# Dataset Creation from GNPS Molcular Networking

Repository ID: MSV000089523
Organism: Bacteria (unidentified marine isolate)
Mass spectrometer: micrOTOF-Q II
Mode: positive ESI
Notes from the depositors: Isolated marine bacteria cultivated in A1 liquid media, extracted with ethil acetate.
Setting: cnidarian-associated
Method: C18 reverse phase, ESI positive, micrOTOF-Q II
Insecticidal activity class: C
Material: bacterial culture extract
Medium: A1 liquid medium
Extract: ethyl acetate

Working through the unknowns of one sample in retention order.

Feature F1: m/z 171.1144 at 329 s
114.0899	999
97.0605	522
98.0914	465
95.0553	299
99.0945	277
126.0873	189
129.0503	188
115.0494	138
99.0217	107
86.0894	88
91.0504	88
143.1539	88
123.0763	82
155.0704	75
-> Tentative composition C8H15N2O2+. This spectrum alone may not be enough to confirm it. Some main peaks are unassigned, so the spectrum may be mixed.

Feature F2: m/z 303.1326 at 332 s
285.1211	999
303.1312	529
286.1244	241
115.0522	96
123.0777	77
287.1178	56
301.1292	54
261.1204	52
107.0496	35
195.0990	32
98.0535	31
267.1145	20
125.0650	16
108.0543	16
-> Tentative formulas, best first: C14H20N2NaO4+, score 0.15.

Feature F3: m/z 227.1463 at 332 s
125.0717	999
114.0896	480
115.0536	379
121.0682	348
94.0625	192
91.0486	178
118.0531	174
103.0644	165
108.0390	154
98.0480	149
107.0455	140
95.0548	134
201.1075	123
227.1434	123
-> Not annotated.

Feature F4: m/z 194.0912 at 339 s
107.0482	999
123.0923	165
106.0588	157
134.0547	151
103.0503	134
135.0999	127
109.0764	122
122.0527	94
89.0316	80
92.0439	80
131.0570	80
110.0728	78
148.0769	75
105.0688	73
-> Small ions: 109.0764 C6H9N2+, 105.0688 C8H9+.

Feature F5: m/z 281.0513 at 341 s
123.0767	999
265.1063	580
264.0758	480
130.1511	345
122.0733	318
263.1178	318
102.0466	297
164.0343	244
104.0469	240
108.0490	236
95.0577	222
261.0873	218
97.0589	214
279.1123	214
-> No annotation.

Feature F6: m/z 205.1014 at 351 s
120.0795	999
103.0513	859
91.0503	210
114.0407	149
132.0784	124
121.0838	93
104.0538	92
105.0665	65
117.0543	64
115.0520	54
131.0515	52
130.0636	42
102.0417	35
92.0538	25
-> Not annotated.

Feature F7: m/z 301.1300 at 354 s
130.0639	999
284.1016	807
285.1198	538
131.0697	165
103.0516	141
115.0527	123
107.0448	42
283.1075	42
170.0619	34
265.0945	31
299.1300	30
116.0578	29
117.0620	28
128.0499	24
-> Neutral losses: NH3 to 284.1016. Small ions: 130.0639 C9H8N+. Commonly read as 130.0639 (indole methylene), though other structures fit.

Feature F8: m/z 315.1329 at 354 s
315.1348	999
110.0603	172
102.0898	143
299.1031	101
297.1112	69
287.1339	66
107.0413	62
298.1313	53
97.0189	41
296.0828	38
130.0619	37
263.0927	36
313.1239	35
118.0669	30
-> Small ions: 110.0603 C6H8NO+.

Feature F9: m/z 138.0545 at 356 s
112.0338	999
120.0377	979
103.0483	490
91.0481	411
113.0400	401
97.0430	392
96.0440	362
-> Tentative composition C7H8NO2+. This scan alone may not settle the call. Some main peaks are unassigned, so the spectrum may be mixed.

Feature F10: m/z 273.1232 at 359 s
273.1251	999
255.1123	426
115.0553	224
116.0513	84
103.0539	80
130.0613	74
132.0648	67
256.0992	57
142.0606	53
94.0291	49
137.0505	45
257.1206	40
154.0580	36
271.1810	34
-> Small ions: 103.0539 C8H7+, 94.0291 C5H4NO+.

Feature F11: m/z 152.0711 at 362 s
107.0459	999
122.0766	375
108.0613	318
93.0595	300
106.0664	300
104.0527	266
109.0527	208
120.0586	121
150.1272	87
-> Composition C8H10NO2+; not identified further. Some main peaks are unassigned, so the spectrum may be mixed.

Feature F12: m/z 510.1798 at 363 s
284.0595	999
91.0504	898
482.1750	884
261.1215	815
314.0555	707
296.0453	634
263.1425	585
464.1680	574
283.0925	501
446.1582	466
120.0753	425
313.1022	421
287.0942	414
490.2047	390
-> Neutral losses: CH2O2 to 464.1680, CH2O2 + H2O to 446.1582.

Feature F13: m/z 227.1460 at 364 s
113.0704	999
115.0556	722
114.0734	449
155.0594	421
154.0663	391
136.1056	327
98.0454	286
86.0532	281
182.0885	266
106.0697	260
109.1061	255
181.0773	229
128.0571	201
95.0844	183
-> Small ions: 95.0844 C7H11+.

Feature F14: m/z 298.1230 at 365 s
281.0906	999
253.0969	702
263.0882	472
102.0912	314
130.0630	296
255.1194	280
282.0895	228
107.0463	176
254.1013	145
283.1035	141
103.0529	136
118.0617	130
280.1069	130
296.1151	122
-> Small ions: 102.0912 C5H12NO+.

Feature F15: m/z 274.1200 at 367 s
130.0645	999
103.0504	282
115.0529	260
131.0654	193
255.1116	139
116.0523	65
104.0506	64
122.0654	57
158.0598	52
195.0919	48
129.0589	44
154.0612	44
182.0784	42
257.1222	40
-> Fragment formulas: 195.0919 C13H11N2+, 158.0598 C10H8NO+, 154.0612 C6H8N3O2+, 130.0645 C9H8N+, 115.0529 C9H7+, 103.0504 C3H7N2O2+. Likely formula C14H15N3O3 ([M+H]+, ion C14H16N3O3+). (p = 0.80)

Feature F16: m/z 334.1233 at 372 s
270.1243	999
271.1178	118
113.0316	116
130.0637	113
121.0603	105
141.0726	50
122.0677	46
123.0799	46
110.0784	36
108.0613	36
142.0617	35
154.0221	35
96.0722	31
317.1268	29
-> Tentative formulas, best first: C16H20N3O3S+, score 0.60. The first would be C16H19N3O3S as [M+H]+. If C16H20N3O3S+: peaks explained: 130.0637 C9H8N+, 121.0603 C3H9N2O3+.

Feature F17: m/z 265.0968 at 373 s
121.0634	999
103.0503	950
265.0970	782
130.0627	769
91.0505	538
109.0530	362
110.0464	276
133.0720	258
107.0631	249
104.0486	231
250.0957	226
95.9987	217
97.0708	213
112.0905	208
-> Tentative formulas, best first: C8H17N4O4S+, score 0.12. Small ions: 104.0486 C7H6N+.

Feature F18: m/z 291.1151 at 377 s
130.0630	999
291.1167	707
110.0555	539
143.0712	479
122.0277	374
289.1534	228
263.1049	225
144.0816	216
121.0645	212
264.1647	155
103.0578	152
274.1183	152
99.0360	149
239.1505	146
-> Unknown.

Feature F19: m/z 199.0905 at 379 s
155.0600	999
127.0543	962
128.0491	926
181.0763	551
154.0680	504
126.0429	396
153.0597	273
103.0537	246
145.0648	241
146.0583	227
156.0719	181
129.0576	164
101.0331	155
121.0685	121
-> Neutral losses: CH3NO to 154.0680.

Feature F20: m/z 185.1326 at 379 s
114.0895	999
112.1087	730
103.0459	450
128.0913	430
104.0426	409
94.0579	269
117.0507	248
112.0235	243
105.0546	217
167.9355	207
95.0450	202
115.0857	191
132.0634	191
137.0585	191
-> No confident match or formula.

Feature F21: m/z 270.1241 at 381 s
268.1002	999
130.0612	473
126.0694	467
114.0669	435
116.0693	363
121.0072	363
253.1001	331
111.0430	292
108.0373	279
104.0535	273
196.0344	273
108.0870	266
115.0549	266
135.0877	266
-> Tentative composition C15H16N3O2+.

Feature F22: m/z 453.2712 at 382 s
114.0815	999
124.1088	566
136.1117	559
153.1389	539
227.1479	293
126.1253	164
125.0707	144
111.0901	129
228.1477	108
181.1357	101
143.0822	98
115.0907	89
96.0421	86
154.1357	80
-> Small ions: 153.1389 C9H17N2+, 136.1117 C9H14N+, 125.0707 C6H9N2O+.

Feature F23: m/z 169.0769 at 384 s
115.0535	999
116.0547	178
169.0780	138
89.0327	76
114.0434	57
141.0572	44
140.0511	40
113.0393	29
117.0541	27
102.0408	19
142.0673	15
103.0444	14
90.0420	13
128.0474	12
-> Likely formula C11H8N2 ([M+H]+, ion C11H9N2+). This scan alone may not settle the call. (p = 0.84)

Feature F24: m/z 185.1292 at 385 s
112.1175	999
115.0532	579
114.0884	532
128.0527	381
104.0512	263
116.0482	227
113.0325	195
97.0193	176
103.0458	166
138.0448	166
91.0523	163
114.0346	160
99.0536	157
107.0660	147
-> Tentative composition C9H17N2O2+. Some main peaks are unassigned, so the spectrum may be mixed.

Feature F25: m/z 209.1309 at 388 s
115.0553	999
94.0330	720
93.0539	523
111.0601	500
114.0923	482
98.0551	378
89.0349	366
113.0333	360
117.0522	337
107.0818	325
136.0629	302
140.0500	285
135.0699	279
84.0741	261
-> Not annotated.

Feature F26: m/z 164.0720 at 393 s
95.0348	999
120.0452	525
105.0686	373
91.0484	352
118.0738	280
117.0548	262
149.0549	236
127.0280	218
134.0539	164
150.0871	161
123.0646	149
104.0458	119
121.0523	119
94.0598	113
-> Tentative composition C9H10NO2+. Some main peaks are unassigned, so the spectrum may be mixed.

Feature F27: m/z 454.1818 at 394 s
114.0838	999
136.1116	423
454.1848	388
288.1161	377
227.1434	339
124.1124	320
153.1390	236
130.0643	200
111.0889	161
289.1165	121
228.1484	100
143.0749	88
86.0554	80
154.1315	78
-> Small ions: 153.1390 C9H17N2+, 136.1116 C9H14N+, 130.0643 C9H8N+, 124.1124 C8H14N+. Commonly read as 130.0643 (indole methylene), though other structures fit.

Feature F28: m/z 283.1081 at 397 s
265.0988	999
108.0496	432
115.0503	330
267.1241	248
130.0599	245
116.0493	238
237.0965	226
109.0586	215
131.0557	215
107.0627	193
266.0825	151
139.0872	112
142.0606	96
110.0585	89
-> Small ions: 116.0493 C8H6N+.

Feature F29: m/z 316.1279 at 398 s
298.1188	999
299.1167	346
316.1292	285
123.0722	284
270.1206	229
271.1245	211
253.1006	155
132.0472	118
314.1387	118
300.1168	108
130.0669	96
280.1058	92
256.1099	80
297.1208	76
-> Tentative composition C16H18N3O4+. This scan alone may not settle the call.
